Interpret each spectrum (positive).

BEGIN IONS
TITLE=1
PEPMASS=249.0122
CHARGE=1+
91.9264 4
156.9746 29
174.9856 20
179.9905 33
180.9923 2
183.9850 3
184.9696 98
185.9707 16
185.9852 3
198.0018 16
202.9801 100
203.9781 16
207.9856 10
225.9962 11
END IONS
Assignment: Likely inorganic or metal-containing ion. RT = 352 s

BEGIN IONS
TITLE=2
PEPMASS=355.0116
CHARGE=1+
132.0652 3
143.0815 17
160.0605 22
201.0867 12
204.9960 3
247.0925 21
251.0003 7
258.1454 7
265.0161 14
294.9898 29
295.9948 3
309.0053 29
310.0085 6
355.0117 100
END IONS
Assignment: Precursor loses CH2O2 to 309.0053, C2H4O2 to 294.9898. Low-mass fragments fit 143.0815 C6H11N2O2+, 132.0652 C5H10NO3+. RT = 360 s

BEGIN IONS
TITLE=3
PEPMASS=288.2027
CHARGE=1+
91.9276 10
112.0871 4 C5H10N3+ (C7H16N2O3 lost)
155.1358 3
157.1076 3 C6H13N4O+ (C6H13NO2 lost)
175.1190 45 C6H15N4O2+ (C6H11NO lost)
176.0629 3
176.1230 4
217.9499 3
229.1537 5 C11H21N2O3+ (CH5N3 lost)
271.1766 14 C12H23N4O3+ (NH3 lost)
288.2025 100 C12H26N5O3+ (precursor)
END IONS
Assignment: Ion C12H26N5O3+, likely [M+H]+ of C12H25N5O3; structure open. Likely class: Carboxylic acids and derivatives. RT = 361 s.
Ranked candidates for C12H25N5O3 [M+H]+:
- Arginylleucine, CC(C)CC(NC(=O)C(N)CCCNC(=N)N)C(=O)O 0.11
- LR dipeptide, CC(C)CC(N)C(=O)NC(CCCN=C(N)N)C(=O)O 0.09
- isoleucylarginine, CCC(C)C(N)C(=O)NC(CCCN=C(N)N)C(=O)O 0.06
- CCC(C)C(NC(=O)C(N)CCCN=C(N)N)C(=O)O 0.04
- not listed 0.70

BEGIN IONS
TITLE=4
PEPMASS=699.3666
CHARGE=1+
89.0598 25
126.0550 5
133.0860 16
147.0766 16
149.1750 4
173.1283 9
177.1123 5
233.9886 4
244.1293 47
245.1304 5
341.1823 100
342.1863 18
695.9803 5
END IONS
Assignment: Low-mass fragments fit 147.0766 C5H11N2O3+, 133.0860 C6H13O3+, 126.0550 C6H8NO2+, 89.0598 C4H9O2+. RT = 363 s

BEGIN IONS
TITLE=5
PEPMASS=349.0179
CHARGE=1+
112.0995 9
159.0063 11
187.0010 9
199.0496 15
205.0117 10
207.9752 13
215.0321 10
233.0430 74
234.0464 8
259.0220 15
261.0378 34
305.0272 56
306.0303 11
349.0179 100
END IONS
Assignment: Precursor loses CO2 to 305.0272. Ranked ion formulas (unconfirmed): C9H10N4O9P+ (score 0.13, explains 84%). RT = 364 s

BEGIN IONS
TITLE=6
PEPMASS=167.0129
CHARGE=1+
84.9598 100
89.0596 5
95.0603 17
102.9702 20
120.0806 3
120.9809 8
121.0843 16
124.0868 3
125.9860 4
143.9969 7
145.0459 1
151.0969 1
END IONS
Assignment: Likely inorganic or metal-containing ion. RT = 365 s

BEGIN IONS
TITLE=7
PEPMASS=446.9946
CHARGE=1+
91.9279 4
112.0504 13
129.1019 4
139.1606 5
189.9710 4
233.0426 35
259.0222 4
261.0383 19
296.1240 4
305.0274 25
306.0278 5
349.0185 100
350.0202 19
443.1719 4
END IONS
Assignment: Precursor loses H3PO4 to 349.0185. Low-mass fragments fit 112.0504 C4H6N3O+. RT = 365 s

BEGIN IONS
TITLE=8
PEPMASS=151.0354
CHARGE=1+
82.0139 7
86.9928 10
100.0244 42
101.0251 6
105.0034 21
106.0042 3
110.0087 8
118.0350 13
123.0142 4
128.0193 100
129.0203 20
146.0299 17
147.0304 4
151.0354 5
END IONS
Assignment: Likely magnesium adduct ion: MgC5H7N2O2+. RT = 368 s

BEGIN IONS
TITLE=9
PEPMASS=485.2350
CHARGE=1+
86.0600 13 C4H8NO+
127.0867 7 C6H11N2O+
143.0817 8 C6H11N2O2+
155.0821 13 C7H11N2O2+
171.0766 17 C7H11N2O3+
187.1078 100 C8H15N2O3+
188.1114 7
244.1299 17 C10H18N3O4+
287.1951 2
357.1774 75 C15H25N4O6+ (C5H8N2O2 lost)
358.1809 13
385.0750 2
480.1037 2
485.2358 3 C20H33N6O8+ (precursor)
END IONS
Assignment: Ion C20H33N6O8+, likely [M+H]+ of C20H32N6O8; structure open. Likely class: Polypeptides. RT = 369 s

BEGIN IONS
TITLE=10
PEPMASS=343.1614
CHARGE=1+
86.0602 7 C4H8NO+
89.0598 2
112.0995 2
127.0866 100 C6H11N2O+
128.0904 10
133.0861 3
155.0817 63 C7H11N2O2+ (C7H12N2O4 lost)
156.0852 3
189.0870 25 C7H13N2O4+ (C7H10N2O2 lost)
190.0896 2
211.0317 1
240.2334 2
300.0247 3
343.1625 9 C14H23N4O6+ (precursor)
END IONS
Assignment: Ion C14H23N4O6+, likely [M+H]+ of C14H22N4O6; structure open. RT = 374 s.
Ranked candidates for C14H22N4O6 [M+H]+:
- NCC(=O)N1CCCC1C(=O)N1CC(O)CC1C(=O)NCC(=O)O (in silico) 0.16
- NCC(=O)N1CCCC1C(=O)N1CCC(O)C1C(=O)NCC(=O)O (in silico) 0.04
- not listed 0.80

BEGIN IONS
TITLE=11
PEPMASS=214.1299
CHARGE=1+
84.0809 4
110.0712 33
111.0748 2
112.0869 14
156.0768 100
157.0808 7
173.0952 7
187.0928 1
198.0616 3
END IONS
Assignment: Ranked ion formulas (unconfirmed): C8H16N5O2+ (score 0.59, explains 69%). If right, neutral C8H15N5O2, [M+H]+. Under C8H16N5O2+: fragments: 156.0768 C6H10N3O2+, 112.0869 C5H10N3+, 110.0712 C5H8N3+, 84.0809 C5H10N+. RT = 379 s

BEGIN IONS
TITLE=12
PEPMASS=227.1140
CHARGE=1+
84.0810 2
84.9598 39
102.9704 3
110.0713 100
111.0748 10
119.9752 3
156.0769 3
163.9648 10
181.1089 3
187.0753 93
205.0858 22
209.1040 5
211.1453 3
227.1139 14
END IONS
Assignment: Tentative composition C9H15N4O3+. This spectrum alone may not be enough to confirm it. Some main peaks are unassigned, so the spectrum may be mixed. RT = 379 s

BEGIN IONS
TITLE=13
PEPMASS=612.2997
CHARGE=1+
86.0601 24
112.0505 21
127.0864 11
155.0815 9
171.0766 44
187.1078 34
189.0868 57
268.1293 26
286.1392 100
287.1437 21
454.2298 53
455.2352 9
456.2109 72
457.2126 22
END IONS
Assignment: Low-mass fragments fit 171.0766 C7H11N2O3+, 155.0815 C7H11N2O2+, 112.0505 C4H6N3O+, 86.0601 C4H8NO+. RT = 380 s

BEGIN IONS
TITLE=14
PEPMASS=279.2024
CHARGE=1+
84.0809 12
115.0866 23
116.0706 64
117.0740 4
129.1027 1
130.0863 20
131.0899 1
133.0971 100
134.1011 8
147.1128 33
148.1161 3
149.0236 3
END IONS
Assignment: Ranked ion formulas (unconfirmed): C11H27N4O4+ (score 0.64, explains 84%). If right, neutral C11H26N4O4, [M+H]+. Under C11H27N4O4+: assigned ions: 147.1128 C6H15N2O2+, 133.0971 C5H13N2O2+, 130.0863 C6H12NO2+, 116.0706 C5H10NO2+, 115.0866 C5H11N2O+, 84.0809 C5H10N+. RT = 382 s

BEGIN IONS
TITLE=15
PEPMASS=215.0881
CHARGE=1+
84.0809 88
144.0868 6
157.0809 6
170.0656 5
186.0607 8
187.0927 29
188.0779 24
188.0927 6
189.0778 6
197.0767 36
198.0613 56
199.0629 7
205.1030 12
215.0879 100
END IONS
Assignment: Precursor loses NH3 to 198.0613, H2O to 197.0767, HCN to 188.0779, CO to 187.0927. RT = 382 s

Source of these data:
Sample origin: Homo sapiens
Instrument: Q Exactive
This injection: material: sputum; clinical group: cystic fibrosis; aspergillus reads: absent; method: HILIC positive DDA Q Exactive; extract: methanol, then water/methanol 4:1; treatment: tobramycin
Project: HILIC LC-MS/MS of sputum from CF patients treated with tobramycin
Tags: Cystic fibrosis, HILIC, Sputum
